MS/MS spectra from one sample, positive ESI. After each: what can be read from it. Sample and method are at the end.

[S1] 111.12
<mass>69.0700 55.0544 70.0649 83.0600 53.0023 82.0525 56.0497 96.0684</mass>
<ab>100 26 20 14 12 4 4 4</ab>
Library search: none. No formula scored well. RT = 871 s

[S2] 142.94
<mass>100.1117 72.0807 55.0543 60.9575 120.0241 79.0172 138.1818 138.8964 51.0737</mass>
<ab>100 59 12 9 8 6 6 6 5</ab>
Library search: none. No formula scored well. RT = 870 s

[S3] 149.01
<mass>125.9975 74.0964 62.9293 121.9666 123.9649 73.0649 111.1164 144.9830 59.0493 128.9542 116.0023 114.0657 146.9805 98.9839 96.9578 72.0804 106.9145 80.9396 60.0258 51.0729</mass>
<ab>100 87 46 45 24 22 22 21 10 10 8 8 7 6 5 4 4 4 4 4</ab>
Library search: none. No formula scored well. RT = 881 s

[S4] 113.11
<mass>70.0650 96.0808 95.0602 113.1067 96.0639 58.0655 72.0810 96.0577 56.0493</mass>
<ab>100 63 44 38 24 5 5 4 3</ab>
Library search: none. No formula scored well. RT = 871 s

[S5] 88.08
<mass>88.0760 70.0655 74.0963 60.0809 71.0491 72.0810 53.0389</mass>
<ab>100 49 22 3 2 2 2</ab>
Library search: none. No formula scored well. RT = 876 s

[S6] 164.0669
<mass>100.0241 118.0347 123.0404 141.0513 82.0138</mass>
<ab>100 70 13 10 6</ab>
Probably not a sample metabolite as such: magnesium adduct ion, MgC6H10N3O+. Confidence 0.56. RT = 882 s

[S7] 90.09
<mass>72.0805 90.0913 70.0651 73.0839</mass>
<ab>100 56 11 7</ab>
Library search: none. No formula scored well. Fragments with one fitting formula: 72.0805 C4H10N+. RT = 881 s

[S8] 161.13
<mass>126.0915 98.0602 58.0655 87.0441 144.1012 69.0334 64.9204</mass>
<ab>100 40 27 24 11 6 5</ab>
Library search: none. No formula scored well. Fragments with one fitting formula: 87.0441 C4H7O2+, 58.0655 C3H8N+. RT = 874 s

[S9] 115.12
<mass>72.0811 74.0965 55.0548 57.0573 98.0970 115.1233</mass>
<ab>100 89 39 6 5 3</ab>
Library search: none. No formula scored well. RT = 868 s

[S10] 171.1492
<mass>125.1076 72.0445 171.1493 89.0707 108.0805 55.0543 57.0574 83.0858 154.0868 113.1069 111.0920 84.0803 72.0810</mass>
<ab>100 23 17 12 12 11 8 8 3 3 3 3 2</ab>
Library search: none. No formula scored well. Fragments with one fitting formula: 125.1076 C7H13N2+, 89.0707 C3H9N2O+, 83.0858 C6H11+, 72.0445 C3H6NO+, 55.0543 C4H7+. RT = 878 s

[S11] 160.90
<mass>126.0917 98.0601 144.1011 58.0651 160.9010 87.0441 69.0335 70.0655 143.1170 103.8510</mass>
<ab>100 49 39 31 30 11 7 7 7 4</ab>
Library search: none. No formula scored well. RT = 886 s

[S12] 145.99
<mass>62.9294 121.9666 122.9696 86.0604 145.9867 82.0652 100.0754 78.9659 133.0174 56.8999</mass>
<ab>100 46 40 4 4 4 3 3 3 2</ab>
Likely inorganic or metal-containing ion. Confidence 0.80. RT = 866 s

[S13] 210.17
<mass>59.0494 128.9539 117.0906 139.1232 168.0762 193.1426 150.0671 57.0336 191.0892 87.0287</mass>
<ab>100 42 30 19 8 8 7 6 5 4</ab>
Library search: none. No formula scored well. Fragments with one fitting formula: 139.1232 C8H15N2+. RT = 884 s

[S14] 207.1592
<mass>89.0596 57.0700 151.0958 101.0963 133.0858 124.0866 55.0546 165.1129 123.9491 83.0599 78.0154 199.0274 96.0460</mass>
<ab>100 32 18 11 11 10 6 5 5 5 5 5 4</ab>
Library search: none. No formula scored well. Fragments with one fitting formula: 133.0858 C6H13O3+, 124.0866 C6H10N3+, 101.0963 C6H13O+, 89.0596 C4H9O2+, 57.0700 C4H9+. Commonly read as 89.0596 (polyethylene glycol unit), though other structures fit. RT = 873 s

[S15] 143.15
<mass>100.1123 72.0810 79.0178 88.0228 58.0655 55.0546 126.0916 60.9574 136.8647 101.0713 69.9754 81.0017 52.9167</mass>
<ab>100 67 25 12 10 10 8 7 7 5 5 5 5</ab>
The ion at 72.0810 would be the monomer if this is a proton-bound dimer. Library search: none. No formula scored well. RT = 874 s

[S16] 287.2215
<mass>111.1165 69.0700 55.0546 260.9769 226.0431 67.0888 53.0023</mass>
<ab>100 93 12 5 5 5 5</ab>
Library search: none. No formula scored well. Fragments with one fitting formula: 111.1165 C8H15+, 69.0700 C5H9+, 55.0546 C4H7+. RT = 866 s

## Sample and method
Sample origin: Homo sapiens
Mass spectrometer: Q Exactive
Study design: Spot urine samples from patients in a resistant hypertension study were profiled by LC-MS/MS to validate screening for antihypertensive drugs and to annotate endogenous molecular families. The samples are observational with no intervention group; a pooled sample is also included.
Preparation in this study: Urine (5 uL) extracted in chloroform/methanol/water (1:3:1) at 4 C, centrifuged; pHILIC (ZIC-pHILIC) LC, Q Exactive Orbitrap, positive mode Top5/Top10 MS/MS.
Clinical group: resistant hypertension patients
Smoking: NonSmoker
Method: pHILIC, Q Exactive, positive mode MS/MS
Extract: chloroform/methanol/water (1:3:1)
Material: urine
Project: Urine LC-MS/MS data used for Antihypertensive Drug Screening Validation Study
